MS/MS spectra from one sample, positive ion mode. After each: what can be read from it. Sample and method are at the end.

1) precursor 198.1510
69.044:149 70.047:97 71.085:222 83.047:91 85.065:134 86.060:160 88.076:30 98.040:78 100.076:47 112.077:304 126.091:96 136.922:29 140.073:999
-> No confident formula. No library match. tR 1.1 min.

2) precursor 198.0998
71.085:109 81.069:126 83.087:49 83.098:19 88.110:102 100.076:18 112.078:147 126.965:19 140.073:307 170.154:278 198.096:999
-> Low-mass fragments fit 81.069 C6H9+. No confident formula. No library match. tR 1.1 min.

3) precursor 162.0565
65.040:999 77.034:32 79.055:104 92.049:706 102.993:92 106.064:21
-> Ion formula probably C9H8NO2+. This scan alone may not settle the call. tR 1.2 min.

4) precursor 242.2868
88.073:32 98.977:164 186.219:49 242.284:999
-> Ion formula probably C16H36N+. tR 1.4 min.

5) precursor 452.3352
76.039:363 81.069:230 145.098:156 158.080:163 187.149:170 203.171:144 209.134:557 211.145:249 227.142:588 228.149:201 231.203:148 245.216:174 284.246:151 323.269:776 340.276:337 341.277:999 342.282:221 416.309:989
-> Precursor loses 2 H2O to 416.309. Low-mass fragments fit 158.080 C7H12NO3+. No confident formula. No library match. tR 1.5 min.

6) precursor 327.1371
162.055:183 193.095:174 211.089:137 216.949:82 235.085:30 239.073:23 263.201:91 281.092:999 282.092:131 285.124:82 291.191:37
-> Ion formula probably C18H19N2O4+. This scan alone may not settle the call. tR 1.5 min.
Fragment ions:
162.055 = C9H8NO2+
281.092 = C16H13N2O3+
Possible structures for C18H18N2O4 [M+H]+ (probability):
Ethyl 3-(4-acetamidobenzamido)benzoate, CCOC(=O)c1cccc(NC(=O)c2ccc(NC(C)=O)cc2)c1, p=0.17
CCOC(=O)c1cc2c(=O)c3cc(C(C)C)ccc3oc2nc1N, p=0.08
ethyl 4-[(3-acetamidobenzoyl)amino]benzoate, CCOC(=O)c1ccc(NC(=O)c2cccc(NC(C)=O)c2)cc1, p=0.03
none of these, p=0.72

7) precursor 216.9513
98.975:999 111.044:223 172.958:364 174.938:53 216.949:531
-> Reads as inorganic or metal-containing ion. tR 1.6 min.

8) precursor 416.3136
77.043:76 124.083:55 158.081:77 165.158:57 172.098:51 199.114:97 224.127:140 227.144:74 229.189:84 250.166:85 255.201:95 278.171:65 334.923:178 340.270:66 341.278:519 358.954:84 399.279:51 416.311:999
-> Precursor loses C2H5NO2 to 341.278. Low-mass fragments fit 158.081 C7H12NO3+. No confident formula. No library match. tR 1.6 min.

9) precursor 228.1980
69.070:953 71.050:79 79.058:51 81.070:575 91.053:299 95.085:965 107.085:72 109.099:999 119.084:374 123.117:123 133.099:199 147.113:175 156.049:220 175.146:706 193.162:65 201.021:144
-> The ion is C13H26NO2+. This scan alone may not settle the call. Some main peaks are unassigned, so the spectrum may be mixed. tR 2.0 min.

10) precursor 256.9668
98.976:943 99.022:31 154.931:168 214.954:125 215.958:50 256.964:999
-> Reads as inorganic or metal-containing ion. tR 2.0 min.

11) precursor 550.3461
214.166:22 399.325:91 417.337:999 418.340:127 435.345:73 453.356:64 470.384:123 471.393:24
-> The ion is C27H52NO8S+. tR 2.1 min.

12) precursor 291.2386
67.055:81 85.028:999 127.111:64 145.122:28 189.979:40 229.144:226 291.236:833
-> Low-mass fragments fit 127.111 C8H15O+, 85.028 C4H5O2+. No confident formula. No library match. tR 2.2 min.

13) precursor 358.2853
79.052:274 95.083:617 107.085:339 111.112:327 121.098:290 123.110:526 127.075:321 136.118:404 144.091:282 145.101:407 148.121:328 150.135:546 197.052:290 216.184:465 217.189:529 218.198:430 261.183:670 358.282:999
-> Low-mass fragments fit 145.101 C11H13+, 127.075 C7H11O2+. No confident formula. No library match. tR 2.6 min.

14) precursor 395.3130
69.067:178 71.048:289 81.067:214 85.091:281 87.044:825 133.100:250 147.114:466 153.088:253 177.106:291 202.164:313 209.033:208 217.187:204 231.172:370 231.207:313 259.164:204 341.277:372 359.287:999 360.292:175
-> Precursor loses 2 H2O to 359.287, 3 H2O to 341.277. Low-mass fragments fit 87.044 C4H7O2+. No confident formula. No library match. tR 2.7 min.

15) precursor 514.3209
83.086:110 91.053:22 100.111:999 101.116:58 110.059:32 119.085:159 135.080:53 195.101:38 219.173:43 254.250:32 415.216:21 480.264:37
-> Ion formula probably C30H44NO6+. tR 2.7 min.
Fragment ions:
83.086 = C6H11+
100.111 = C6H14N+
119.085 = C9H11+
135.080 = C9H11O+
219.173 = C15H23O+

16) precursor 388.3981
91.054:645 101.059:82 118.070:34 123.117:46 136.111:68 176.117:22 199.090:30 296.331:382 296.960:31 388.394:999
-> [M]+ of C27H50N; a weak lead is N-Benzyldimethylstearyl ammonium, CCCCCCCCCCCCCCCCCC[N+](C)(C)Cc1ccccc1 or something close to it. Class: Benzene and substituted derivatives. tR 2.8 min.
Fragment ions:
91.054 = C7H7+
123.117 = C9H15+
136.111 = C9H14N+
296.331 = C20H42N+
388.394 = precursor
Possible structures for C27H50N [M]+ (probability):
N-Benzyldimethylstearyl ammonium, CCCCCCCCCCCCCCCCCC[N+](C)(C)Cc1ccccc1, p=0.68
none of these, p=0.32

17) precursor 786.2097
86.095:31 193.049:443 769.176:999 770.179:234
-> [M+NH4]+ of C40H32O16, probably O=C1OCCOC(=O)c2ccc(cc2)C(=O)OCCOC(=O)c2ccc(cc2)C(=O)OCCOC(=O)c2ccc(cc2)C(=O)OCCOC(=O)c2ccc1cc2. tR 2.9 min.
Fragment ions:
193.049 = C10H9O4+
769.176 = C40H33O16+
Possible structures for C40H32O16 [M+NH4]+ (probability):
O=C1OCCOC(=O)c2ccc(cc2)C(=O)OCCOC(=O)c2ccc(cc2)C(=O)OCCOC(=O)c2ccc(cc2)C(=O)OCCOC(=O)c2ccc1cc2, p=0.72
none of these, p=0.28

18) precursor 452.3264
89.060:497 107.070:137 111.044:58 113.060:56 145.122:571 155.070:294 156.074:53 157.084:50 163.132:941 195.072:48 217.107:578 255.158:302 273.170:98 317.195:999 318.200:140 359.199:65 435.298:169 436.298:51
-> The ion is C22H46NO8+. tR 2.9 min.
Fragment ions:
89.060 = C4H9O2+
107.070 = C4H11O3+
111.044 = C6H7O2+
113.060 = C6H9O2+
145.122 = C8H17O2+
155.070 = C8H11O3+
163.132 = C8H19O3+
217.107 = C10H17O5+

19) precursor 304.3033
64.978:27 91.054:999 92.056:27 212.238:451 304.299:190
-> [M]+ of C21H38N; a weak lead is Benzododecinium, CCCCCCCCCCCC[N+](C)(C)Cc1ccccc1 or something close to it. Class: Benzene and substituted derivatives. tR 3.0 min.
Fragment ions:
91.054 = C7H7+
212.238 = C14H30N+
304.299 = precursor
Possible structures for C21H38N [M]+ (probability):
Benzododecinium, CCCCCCCCCCCC[N+](C)(C)Cc1ccccc1, p=0.60
none of these, p=0.40

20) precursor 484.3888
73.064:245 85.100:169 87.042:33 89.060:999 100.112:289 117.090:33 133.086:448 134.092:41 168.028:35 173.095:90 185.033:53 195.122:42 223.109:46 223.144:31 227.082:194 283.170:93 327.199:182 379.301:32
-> The ion is C24H54NO8+. This scan alone may not settle the call. tR 3.0 min.
Fragment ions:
73.064 = C4H9O+
85.100 = C6H13+
89.060 = C4H9O2+
133.086 = C6H13O3+
173.095 = C12H13O+
195.122 = C8H19O5+

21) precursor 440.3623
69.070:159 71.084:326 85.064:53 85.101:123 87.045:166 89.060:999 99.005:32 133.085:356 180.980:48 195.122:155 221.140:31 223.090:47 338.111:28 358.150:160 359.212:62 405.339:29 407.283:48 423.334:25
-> [M+NH4]+ of C22H46O7; a weak lead is CCCCCCCCCCOCCOCCOCCOCCOCCOCCO or something close to it. tR 3.0 min.
Fragment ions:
69.070 = C5H9+
71.084 = C5H11+
85.064 = C5H9O+
85.101 = C6H13+
89.060 = C4H9O2+
133.085 = C6H13O3+
195.122 = C8H19O5+
Possible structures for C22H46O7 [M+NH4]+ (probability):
CCCCCCCCCCOCCOCCOCCOCCOCCOCCO, p=0.29
none of these, p=0.71

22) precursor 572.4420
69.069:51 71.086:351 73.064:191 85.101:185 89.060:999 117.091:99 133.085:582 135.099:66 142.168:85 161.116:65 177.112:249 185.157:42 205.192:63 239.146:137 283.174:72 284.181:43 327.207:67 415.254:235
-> [M+NH4]+ of C28H58O10; a weak lead is CCCCCCCCCCOCCOCCOCCOCCOCCOCCOCCOCCOCCO or something close to it. tR 3.0 min.
Fragment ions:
69.069 = C5H9+
71.086 = C5H11+
73.064 = C4H9O+
85.101 = C6H13+
89.060 = C4H9O2+
117.091 = C6H13O2+
177.112 = C8H17O4+
283.174 = C12H27O7+
Possible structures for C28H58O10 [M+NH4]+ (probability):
CCCCCCCCCCOCCOCCOCCOCCOCCOCCOCCOCCOCCO, p=0.31
none of these, p=0.69

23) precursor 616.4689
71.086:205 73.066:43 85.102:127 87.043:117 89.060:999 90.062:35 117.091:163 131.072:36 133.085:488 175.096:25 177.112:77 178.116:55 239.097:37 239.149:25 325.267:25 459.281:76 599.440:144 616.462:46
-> [M+NH4]+ of C30H62O11; a weak lead is CCCCCCCCCCOCCOCCOCCOCCOCCOCCOCCOCCOCCOCCO or something close to it. tR 3.1 min.
Fragment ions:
71.086 = C5H11+
85.102 = C6H13+
87.043 = C4H7O2+
89.060 = C4H9O2+
117.091 = C6H13O2+
133.085 = C6H13O3+
177.112 = C8H17O4+
616.462 = precursor
Possible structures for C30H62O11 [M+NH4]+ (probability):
CCCCCCCCCCOCCOCCOCCOCCOCCOCCOCCOCCOCCOCCO, p=0.27
none of these, p=0.73

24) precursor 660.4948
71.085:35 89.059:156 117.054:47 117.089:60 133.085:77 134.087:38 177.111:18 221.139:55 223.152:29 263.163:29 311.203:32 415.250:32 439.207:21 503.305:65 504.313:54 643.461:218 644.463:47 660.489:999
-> Ion formula probably C32H70NO12+. Class: Organooxygen compounds. tR 3.1 min.
Fragment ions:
71.085 = C5H11+
89.059 = C4H9O2+
117.054 = C5H9O3+
133.085 = C6H13O3+
177.111 = C8H17O4+
263.163 = C16H23O3+
503.305 = C22H47O12+
643.461 = C32H67O12+
660.489 = precursor

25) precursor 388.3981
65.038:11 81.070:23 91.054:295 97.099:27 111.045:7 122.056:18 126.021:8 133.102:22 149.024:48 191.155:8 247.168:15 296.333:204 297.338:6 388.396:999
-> Low-mass fragments fit 91.054 C7H7+, 81.070 C6H9+. Often a marker: 91.054 (benzyl or tropylium); isomers are possible. No confident formula. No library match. tR 3.1 min.

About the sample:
Instrument: 6560 Q-TOF LC/MS
Preparation in this study: Lipid extraction of zebrafish liver; LC-MS/MS on an Agilent 6560 ion mobility Q-TOF, MS2 acquisition of pooled QC samples.
Study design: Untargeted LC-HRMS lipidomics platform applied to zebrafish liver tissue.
Run type: pooled QC
Data set: Lipidomics of zebrafish liver tissues
